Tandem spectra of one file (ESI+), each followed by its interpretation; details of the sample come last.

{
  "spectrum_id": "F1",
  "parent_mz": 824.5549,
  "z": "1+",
  "peak_list": [[788.5789, 4], [756.5526, 4], [185.0768, 4], [184.0732, 100], [124.9999, 10], [86.0970, 18, "C5H12N+"], [60.0816, 3]]
}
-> A weak lead: PC 36:2, C44H84NO8P, [M+K]+. This ion alone may not settle the call. RT = 5.2 min

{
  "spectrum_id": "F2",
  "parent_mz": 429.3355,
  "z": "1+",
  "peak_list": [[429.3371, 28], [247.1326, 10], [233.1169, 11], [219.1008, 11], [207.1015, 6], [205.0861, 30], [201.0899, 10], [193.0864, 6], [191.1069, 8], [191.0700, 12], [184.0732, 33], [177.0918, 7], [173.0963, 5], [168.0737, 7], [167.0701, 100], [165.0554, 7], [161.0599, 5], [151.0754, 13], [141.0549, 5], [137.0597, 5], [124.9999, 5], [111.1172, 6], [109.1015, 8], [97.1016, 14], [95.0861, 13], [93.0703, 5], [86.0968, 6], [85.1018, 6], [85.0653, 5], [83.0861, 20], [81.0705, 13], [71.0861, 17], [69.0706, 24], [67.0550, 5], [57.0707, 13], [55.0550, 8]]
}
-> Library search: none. Formula: undetermined. Small ions: 111.1172 C8H15+, 109.1015 C8H13+, 97.1016 C7H13+, 95.0861 C7H11+, 93.0703 C7H9+, 86.0968 C5H12N+, 85.1018 C6H13+, 83.0861 C6H11+, 81.0705 C6H9+, 71.0861 C5H11+, 69.0706 C5H9+, 57.0707 C4H9+, 55.0550 C4H7+. RT = 5.2 min

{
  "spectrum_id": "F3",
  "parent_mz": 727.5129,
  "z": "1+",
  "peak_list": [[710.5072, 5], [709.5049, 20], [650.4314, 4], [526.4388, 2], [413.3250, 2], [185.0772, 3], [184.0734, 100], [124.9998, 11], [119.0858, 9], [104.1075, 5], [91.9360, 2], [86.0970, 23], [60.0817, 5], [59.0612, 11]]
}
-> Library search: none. Formula: undetermined. Losses from the precursor: H2O to 709.5049. Small ions: 119.0858 C9H11+, 86.0970 C5H12N+, 59.0612 C2H7N2+. RT = 5.8 min

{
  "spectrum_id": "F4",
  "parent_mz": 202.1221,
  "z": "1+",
  "peak_list": [[202.1226, 100, "C13H16NO+ (precursor)"], [175.0948, 3], [174.0913, 41, "C11H12NO+ (C2H4 lost)"], [173.0833, 1], [145.0884, 1], [102.0918, 1]]
}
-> [M+H]+ of C13H15NO; best candidate, uncertain: 6-ethoxy-2,4-dimethylquinoline, CCOc1ccc2nc(C)cc(C)c2c1. RT = 5.9 min.
Structure candidates for C13H15NO [M+H]+, most likely first: 6-ethoxy-2,4-dimethylquinoline, CCOc1ccc2nc(C)cc(C)c2c1: 0.67; something else: 0.33

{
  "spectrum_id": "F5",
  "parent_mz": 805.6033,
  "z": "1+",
  "peak_list": [[787.5937, 5], [786.5908, 10, "C43H83N2O8P+•"], [186.0778, 9], [185.0768, 17], [184.0733, 100], [125.0000, 10, "C2H6O4P+"], [87.1003, 3], [86.0970, 18, "C5H12N+"], [60.0816, 3]]
}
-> Ion formula probably C43H86N2O9P+. This ion alone may not settle the call. RT = 5.3 min

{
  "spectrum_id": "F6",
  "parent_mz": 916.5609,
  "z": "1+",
  "peak_list": [[880.5828, 3], [848.5532, 2], [658.5096, 2], [657.5064, 2], [185.0771, 5], [184.0733, 100], [146.9817, 2], [125.0000, 11], [86.0970, 23, "C5H12N+"]]
}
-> Ion formula probably C49H84NNaO11P+. This ion alone may not settle the call. RT = 5.2 min

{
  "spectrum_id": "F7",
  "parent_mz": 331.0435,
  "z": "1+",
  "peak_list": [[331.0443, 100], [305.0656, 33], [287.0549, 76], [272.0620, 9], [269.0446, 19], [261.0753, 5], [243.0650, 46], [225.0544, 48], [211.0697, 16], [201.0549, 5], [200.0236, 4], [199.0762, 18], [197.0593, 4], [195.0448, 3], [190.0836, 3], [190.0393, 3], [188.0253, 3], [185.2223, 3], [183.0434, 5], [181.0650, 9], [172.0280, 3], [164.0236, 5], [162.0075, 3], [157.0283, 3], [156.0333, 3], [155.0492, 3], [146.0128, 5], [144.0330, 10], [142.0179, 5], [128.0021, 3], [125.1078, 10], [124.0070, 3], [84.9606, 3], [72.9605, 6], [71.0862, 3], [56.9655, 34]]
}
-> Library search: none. Formula: undetermined. Losses from the precursor: CO2 to 287.0549. Small ions: 125.1078 C7H13N2+. RT = 5.3 min

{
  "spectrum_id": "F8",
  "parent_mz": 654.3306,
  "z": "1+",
  "peak_list": [[638.3077, 26], [637.3033, 100, "C33H51O8P2+ (NH3 lost)"], [582.2422, 6, "C28H42NO8P2+ (C5H12 lost)"], [581.2471, 54, "C29H43O8P2+ (C4H11N lost)"], [525.1787, 37, "C25H35O8P2+"], [506.3856, 5, "C30H52NO5+"], [469.1193, 7, "C21H27O8P2+"], [442.3916, 7], [425.0802, 5], [410.7688, 5], [393.0870, 27, "C15H23O8P2+"], [378.9244, 5], [337.0232, 59], [256.8022, 5], [239.0465, 10], [194.9338, 5], [184.0744, 7], [153.1127, 5], [147.1169, 33, "C11H15+"], [119.0858, 47, "C9H11+"], [83.0498, 24, "C5H7O+"], [63.9661, 4], [59.0612, 10], [57.0707, 24, "C4H9+"]]
}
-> Ion formula probably C33H54NO8P2+. RT = 5.2 min.
Structure candidates for C33H50O8P2 [M+NH4]+, most likely first: CC(C)(C)c1ccc(OP2(=O)OCC3(CO2)COP(=O)(Oc2ccc(C(C)(C)C)cc2C(C)(C)C)OC3)c(C(C)(C)C)c1: 0.51; something else: 0.49

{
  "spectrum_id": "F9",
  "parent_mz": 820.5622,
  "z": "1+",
  "peak_list": [[185.0767, 4], [184.0734, 100], [125.0001, 10, "C2H6O4P+"], [104.1075, 2], [86.0970, 20, "C5H12N+"], [60.0815, 3], [59.0612, 7]]
}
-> Ion formula probably C43H83NO11P+. RT = 5.8 min

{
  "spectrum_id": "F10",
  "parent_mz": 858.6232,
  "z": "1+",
  "peak_list": [[800.5732, 3], [185.0773, 3], [184.0734, 100], [125.0000, 10, "C2H6O4P+"], [104.1074, 2], [86.0970, 20, "C5H12N+"], [60.0816, 4]]
}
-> Ion formula probably C47H89NO10P+. RT = 5.6 min

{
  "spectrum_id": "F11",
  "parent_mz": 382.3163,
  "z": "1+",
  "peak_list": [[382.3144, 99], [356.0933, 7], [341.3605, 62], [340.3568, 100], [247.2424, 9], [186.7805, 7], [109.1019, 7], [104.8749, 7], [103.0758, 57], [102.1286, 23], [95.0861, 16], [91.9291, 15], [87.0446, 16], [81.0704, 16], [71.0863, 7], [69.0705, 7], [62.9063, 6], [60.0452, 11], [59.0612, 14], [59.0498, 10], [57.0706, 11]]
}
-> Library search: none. Formula: undetermined. Small ions: 109.1019 C8H13+, 102.1286 C6H16N+, 95.0861 C7H11+, 87.0446 C4H7O2+, 81.0704 C6H9+, 71.0863 C5H11+, 69.0705 C5H9+, 60.0452 C2H6NO+, 59.0612 C2H7N2+, 59.0498 C3H7O+, 57.0706 C4H9+. RT = 5.8 min

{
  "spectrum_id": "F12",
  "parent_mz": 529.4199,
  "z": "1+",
  "peak_list": [[329.2706, 2], [311.2570, 4, "C19H35O3+"], [147.0653, 5, "C6H11O4+"], [129.0547, 7, "C6H9O3+"], [111.0443, 6, "C6H7O2+"], [101.0602, 5, "C5H9O2+"], [85.1018, 9, "C6H13+"], [71.0862, 15, "C5H11+"], [59.0612, 100, "C2H7N2+"], [57.0707, 11, "C4H9+"]]
}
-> Ion formula probably C29H57N2O6+. This ion alone may not settle the call. RT = 5.1 min

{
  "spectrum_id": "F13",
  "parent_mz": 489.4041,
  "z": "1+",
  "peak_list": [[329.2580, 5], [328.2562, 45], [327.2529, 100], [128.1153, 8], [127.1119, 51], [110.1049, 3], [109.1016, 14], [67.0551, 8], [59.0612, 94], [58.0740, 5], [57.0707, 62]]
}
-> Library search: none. Formula: undetermined. Small ions: 109.1016 C8H13+, 67.0551 C5H7+, 59.0612 C2H7N2+, 57.0707 C4H9+. RT = 5.6 min

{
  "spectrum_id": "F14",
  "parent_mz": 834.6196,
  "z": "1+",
  "peak_list": [[834.6255, 13, "C45H89NO10P+ (precursor)"], [185.0770, 3], [184.0733, 100], [124.9999, 11, "C2H6O4P+"], [86.0970, 20, "C5H12N+"], [60.0816, 4]]
}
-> Ion formula probably C45H89NO10P+. A better scan would help confirm this. RT = 5.3 min

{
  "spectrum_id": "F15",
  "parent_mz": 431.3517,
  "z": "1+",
  "peak_list": [[431.3525, 100, "C28H47O3+ (precursor)"], [207.1027, 5, "C12H15O3+"], [184.0735, 6], [179.1047, 5], [179.0708, 6, "C10H11O3+"], [177.0909, 5, "C11H13O2+"], [167.0702, 97, "C9H11O3+"], [165.0915, 10, "C10H13O2+"], [161.0956, 8, "C11H13O+"], [151.0753, 5, "C9H11O2+"], [135.0804, 23, "C9H11O+"], [121.0649, 4], [119.0858, 76, "C9H11+"], [111.1174, 5, "C8H15+"], [107.0858, 7, "C8H11+"], [106.9154, 4], [97.1017, 19, "C7H13+"], [95.0861, 8, "C7H11+"], [89.0603, 8], [85.1018, 19, "C6H13+"], [85.0655, 21, "C5H9O+"], [83.0862, 15, "C6H11+"], [71.0862, 27, "C5H11+"], [69.0706, 35, "C5H9+"], [67.0552, 4, "C5H7+"], [65.9717, 3], [59.0611, 7], [57.0706, 22, "C4H9+"], [55.0550, 4]]
}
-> Ion formula probably C28H47O3+. RT = 4.9 min.
Structure candidates for C28H46O3 [M+H]+, most likely first: CC(=CCC1=C(O)C(C)=C(C)C(=O)C1=O)CCCC(C)CCCC(C)CCCC(C)C: 0.07; CC1=C(C)C2=C(CCC(C)(CCCC(C)CCCC(C)CCCC(C)C)O2)C(=O)C1=O: 0.07; something else: 0.86

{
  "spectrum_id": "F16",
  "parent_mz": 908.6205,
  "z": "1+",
  "peak_list": [[851.5756, 5], [850.5714, 11, "C51H81NO7P+ (C3H6O lost)"], [185.0770, 5], [184.0733, 100], [125.0000, 10, "C2H6O4P+"], [86.0970, 18, "C5H12N+"]]
}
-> A weak lead: PC 46:11, C54H86NO8P, [M+H]+. RT = 6.0 min

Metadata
Organism or sample type: Homo sapiens
Material: plasma
Extract: chloroform/methanol (2:1)
Project: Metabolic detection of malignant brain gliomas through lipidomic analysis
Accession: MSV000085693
